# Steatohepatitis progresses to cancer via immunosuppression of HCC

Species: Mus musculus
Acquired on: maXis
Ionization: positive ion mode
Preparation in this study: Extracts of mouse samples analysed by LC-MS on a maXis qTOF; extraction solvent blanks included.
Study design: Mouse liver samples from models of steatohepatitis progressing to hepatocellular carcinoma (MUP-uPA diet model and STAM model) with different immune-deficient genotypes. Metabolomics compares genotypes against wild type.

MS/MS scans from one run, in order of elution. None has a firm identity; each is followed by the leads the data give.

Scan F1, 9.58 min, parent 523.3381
    79.0563 <45>
    95.0837 <50> <C7H11+>
    97.0998 <44> <C7H13+>
    98.9865 <360>
    123.1165 <38>
    133.0845 <39>
    135.1184 <44>
    142.0246 <99>
    155.0085 <999> <C3H8O5P+>
    156.0128 <66>
    173.0182 <276>
    184.0701 <50>
    186.0906 <53>
    203.0770 <41>
    229.0449 <294> <C6H14O7P+>
    247.0583 <134>
    251.0255 <91>
    252.0296 <38>
    277.2953 <48>
    288.2731 <41>
    336.2751 <42>
    355.3218 <102>
    356.1851 <45>
    370.3361 <38>
    379.2642 <39>
    383.3632 <49>
    384.2361 <43>
    385.2318 <42> <C17H38O7P+>
    404.8058 <38>
    480.3572 <82>
    520.3055 <135>
    520.3538 <74>
    521.3152 <97>
    521.3702 <57>
    521.4222 <43>
    523.3381 <698> <C26H52O8P+ (precursor)>
What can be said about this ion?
Tentative composition C26H52O8P+. Class: Glycerophospholipids.

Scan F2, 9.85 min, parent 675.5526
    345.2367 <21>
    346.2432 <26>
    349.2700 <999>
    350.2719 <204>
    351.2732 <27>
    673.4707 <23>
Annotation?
Tentative composition C40H76NaO6+. This ion alone may not settle the call.

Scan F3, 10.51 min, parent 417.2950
    85.1009 <15> <C6H13+>
    123.0438 <26> <C7H7O2+>
    132.0876 <16>
    137.0599 <49> <C8H9O2+>
    138.0606 <16>
    138.1566 <16>
    140.0156 <22>
    149.0927 <16>
    163.0740 <32> <C10H11O2+>
    177.0909 <80> <C11H13O2+>
    191.1074 <29>
    195.2070 <14>
    219.1158 <17> <C17H15+>
    219.1744 <20> <C15H23O+>
    251.2897 <25>
    345.2201 <15>
    351.2853 <31> <C22H39O3+>
    371.2212 <29>
    371.2555 <42> <C24H35O3+>
    372.2592 <25>
    373.2666 <26>
    377.2968 <15>
    379.2504 <18>
    397.3269 <21>
    399.2839 <150> <C26H39O3+>
    400.2965 <71>
    401.3380 <36>
    403.3547 <23>
    405.0527 <15>
    405.7169 <21>
    407.3001 <25>
    415.2324 <16>
    415.2993 <21>
    415.3365 <42>
    415.4003 <17>
    417.2945 <999> <C26H41O4+ (precursor)>
Identity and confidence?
Tentative composition C26H41O4+. A better scan would help confirm this.

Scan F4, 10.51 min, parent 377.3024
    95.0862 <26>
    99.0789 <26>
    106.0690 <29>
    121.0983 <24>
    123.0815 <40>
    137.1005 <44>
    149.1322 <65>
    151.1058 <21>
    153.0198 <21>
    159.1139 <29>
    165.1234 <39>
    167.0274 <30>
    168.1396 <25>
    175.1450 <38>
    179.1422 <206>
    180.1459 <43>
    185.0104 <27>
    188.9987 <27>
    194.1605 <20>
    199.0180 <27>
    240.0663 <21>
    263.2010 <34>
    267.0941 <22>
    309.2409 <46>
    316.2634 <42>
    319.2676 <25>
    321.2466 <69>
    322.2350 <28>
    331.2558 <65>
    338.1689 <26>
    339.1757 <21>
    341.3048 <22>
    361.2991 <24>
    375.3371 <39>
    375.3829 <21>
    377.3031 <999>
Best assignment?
Tentative composition C24H41O3+.

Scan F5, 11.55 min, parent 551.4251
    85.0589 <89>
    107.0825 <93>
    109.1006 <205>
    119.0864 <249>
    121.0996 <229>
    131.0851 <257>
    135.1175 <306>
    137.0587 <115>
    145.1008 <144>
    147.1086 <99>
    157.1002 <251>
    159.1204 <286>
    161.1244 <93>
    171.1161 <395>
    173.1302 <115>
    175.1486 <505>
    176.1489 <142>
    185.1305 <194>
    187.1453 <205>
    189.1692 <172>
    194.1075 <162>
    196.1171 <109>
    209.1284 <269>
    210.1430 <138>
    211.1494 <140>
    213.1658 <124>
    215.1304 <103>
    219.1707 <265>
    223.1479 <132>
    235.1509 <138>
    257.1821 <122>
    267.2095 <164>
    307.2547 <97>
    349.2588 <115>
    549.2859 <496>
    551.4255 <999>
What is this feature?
Tentative composition C40H55O+.

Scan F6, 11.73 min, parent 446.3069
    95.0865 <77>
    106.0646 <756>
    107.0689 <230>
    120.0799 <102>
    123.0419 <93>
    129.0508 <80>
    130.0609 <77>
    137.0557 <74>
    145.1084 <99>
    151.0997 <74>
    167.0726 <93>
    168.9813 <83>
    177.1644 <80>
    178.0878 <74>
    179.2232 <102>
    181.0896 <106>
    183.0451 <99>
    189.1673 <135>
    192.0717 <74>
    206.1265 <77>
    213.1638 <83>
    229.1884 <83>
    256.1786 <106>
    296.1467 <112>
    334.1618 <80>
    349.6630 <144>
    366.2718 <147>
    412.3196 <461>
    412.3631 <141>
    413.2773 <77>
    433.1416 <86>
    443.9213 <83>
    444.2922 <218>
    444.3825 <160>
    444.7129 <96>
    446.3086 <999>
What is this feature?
Neutral losses: H2S to 412.3196. Small ions: 120.0799 C8H10N+, 106.0646 C7H8N+. Formula: undetermined. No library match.

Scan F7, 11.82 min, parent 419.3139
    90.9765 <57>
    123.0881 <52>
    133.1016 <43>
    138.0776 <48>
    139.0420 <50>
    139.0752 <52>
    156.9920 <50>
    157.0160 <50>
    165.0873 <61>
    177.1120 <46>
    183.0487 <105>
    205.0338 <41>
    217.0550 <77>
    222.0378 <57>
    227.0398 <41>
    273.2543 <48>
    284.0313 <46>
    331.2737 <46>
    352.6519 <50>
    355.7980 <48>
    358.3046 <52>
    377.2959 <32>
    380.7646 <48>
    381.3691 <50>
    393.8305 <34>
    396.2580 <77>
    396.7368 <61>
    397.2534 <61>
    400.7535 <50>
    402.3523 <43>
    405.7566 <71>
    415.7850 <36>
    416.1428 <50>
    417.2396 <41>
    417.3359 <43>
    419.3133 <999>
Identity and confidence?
Neutral losses: C6H10O4 to 273.2543. Small ions: 133.1016 C10H13+. Formula: undetermined. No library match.

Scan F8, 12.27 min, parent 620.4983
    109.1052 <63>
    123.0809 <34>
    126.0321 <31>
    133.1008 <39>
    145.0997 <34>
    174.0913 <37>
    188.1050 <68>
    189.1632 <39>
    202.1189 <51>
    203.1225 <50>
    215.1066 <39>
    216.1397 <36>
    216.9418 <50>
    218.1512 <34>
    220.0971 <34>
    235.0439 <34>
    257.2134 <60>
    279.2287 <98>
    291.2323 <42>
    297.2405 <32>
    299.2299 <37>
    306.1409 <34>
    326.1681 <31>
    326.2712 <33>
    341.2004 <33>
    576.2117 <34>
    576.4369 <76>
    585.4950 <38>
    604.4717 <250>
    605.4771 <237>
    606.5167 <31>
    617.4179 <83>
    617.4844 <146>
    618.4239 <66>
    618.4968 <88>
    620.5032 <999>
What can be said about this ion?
Small ions: 133.1008 C10H13+, 123.0809 C8H11O+. Formula: undetermined. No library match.

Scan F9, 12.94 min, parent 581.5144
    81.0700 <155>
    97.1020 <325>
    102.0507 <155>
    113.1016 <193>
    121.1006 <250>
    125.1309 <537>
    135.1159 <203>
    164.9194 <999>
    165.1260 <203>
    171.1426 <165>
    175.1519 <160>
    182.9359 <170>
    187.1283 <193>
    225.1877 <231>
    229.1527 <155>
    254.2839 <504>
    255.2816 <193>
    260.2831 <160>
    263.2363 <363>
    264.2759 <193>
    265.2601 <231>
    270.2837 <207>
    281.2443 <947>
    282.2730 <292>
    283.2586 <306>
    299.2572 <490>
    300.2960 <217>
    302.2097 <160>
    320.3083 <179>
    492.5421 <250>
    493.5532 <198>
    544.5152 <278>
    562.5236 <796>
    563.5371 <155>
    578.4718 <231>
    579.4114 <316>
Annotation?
Small ions: 135.1159 C10H15+, 125.1309 C9H17+, 121.1006 C9H13+, 97.1020 C7H13+, 81.0700 C6H9+. Formula: undetermined. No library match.

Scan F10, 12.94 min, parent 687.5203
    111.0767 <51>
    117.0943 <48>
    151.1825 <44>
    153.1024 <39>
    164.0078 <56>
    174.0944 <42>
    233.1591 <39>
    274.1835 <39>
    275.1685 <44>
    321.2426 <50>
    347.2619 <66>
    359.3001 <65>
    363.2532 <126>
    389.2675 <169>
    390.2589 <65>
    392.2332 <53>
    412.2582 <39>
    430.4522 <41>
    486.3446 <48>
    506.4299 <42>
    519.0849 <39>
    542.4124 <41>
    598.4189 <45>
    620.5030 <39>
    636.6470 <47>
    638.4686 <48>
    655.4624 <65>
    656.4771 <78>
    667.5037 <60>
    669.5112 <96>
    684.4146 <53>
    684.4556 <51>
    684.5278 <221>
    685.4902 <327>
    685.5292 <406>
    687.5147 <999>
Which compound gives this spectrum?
Neutral losses: H2O to 669.5112, CH5N to 656.4771. Small ions: 153.1024 C8H13N2O+. Formula: undetermined. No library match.

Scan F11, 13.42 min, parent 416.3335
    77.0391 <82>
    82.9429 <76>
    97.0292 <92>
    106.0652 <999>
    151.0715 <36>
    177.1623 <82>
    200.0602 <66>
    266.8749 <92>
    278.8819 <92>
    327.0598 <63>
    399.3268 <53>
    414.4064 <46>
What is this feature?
Small ions: 106.0652 C7H8N+, 97.0292 C5H5O2+, 77.0391 C6H5+. Candidate ion formulas, none certain: C23H46NO5+ (55% of fragment height). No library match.
